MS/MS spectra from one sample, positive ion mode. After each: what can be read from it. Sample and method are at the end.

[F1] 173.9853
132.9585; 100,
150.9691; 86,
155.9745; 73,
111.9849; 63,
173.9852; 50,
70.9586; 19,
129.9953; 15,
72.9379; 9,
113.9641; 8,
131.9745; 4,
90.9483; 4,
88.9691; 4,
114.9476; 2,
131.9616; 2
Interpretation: Likely inorganic or metal-containing ion. RT 1261 s.

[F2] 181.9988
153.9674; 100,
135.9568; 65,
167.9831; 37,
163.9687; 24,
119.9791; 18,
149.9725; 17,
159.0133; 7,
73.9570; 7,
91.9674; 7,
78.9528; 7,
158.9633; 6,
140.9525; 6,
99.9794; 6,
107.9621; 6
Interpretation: Likely inorganic or metal-containing ion. RT 1258 s.

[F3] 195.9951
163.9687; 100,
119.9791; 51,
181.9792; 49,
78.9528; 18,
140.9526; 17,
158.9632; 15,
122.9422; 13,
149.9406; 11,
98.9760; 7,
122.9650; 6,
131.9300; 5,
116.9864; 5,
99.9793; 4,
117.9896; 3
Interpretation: Likely inorganic or metal-containing ion. RT 1258 s.

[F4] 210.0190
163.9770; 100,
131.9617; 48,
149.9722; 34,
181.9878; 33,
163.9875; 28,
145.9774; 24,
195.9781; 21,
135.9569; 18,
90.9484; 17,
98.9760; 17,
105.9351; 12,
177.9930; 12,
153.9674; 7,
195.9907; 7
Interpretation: Likely inorganic or metal-containing ion. RT 1263 s.

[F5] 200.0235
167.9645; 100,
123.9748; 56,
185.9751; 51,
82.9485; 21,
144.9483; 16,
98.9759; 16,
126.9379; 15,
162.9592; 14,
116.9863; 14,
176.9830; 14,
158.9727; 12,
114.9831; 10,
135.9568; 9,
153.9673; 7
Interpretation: Likely inorganic or metal-containing ion. RT 1257 s.

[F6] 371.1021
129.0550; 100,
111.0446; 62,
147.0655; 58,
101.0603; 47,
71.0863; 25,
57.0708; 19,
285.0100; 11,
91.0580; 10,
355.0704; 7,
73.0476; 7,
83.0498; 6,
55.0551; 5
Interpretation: Likely magnesium adduct ion: MgC11H23O12+. RT 1261 s.

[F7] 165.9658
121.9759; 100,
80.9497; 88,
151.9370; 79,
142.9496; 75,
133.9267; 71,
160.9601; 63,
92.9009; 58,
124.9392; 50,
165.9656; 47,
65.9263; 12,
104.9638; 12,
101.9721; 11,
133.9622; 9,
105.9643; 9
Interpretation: Likely inorganic or metal-containing ion. RT 1255 s.

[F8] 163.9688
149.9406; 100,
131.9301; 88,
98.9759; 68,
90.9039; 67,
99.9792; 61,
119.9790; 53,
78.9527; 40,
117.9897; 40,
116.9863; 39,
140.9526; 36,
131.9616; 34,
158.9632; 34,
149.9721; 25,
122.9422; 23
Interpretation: Likely inorganic or metal-containing ion. RT 1254 s.

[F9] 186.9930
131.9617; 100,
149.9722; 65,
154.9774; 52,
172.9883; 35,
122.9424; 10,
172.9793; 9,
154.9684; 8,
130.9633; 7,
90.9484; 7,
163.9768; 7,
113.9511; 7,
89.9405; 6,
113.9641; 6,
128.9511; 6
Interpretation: Likely inorganic or metal-containing ion. RT 1256 s.

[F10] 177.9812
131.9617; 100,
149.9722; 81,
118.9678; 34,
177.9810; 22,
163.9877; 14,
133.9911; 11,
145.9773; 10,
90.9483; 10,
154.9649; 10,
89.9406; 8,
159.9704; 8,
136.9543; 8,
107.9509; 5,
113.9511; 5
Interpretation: Likely inorganic or metal-containing ion. RT 1254 s.

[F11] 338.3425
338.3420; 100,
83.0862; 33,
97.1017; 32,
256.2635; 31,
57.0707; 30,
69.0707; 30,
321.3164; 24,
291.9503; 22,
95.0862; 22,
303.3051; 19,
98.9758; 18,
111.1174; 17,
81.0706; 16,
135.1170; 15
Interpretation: C22H44NO+; most likely C22H43NO as [M+H]+. No structure assigned. RT 1260 s.
Peaks: m/z 57.0707 C4H9+ | m/z 69.0707 C5H9+ | m/z 81.0706 C6H9+ | m/z 83.0862 C6H11+ | m/z 95.0862 C7H11+ | m/z 97.1017 C7H13+ | m/z 111.1174 C8H15+ | m/z 135.1170 C10H15+ | m/z 303.3051 C22H39+ loss of H2O + NH3 | m/z 321.3164 C22H41O+ loss of NH3 | m/z 338.3420 C22H44NO+ precursor

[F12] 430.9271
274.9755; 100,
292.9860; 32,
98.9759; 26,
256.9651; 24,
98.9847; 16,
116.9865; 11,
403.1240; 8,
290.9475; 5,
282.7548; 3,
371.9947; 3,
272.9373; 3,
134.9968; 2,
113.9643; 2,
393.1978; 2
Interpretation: Likely inorganic or metal-containing ion. RT 1259 s.

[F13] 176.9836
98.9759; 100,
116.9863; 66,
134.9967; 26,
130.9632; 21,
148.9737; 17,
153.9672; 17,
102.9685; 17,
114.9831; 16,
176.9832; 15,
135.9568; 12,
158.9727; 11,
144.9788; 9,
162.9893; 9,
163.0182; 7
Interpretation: Likely calcium adduct ion: CaC5H6O3Na+. RT 1253 s.

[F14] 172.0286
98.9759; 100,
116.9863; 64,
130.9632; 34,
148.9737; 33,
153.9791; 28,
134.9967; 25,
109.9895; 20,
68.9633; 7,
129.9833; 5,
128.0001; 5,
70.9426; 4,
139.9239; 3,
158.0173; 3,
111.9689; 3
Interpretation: Likely inorganic or metal-containing ion. RT 1254 s.

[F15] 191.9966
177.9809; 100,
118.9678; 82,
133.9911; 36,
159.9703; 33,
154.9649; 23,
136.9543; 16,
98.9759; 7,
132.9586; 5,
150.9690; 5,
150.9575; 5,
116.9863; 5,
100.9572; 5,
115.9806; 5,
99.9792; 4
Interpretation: Likely inorganic or metal-containing ion. RT 1256 s.

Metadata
Mass spectrometer: Q Exactive
Run type: blank
Dataset: Tiny Earth JGI strains Batch 1
Tags: Tiny Earth, JGI, Antibiotic Discovery
Repository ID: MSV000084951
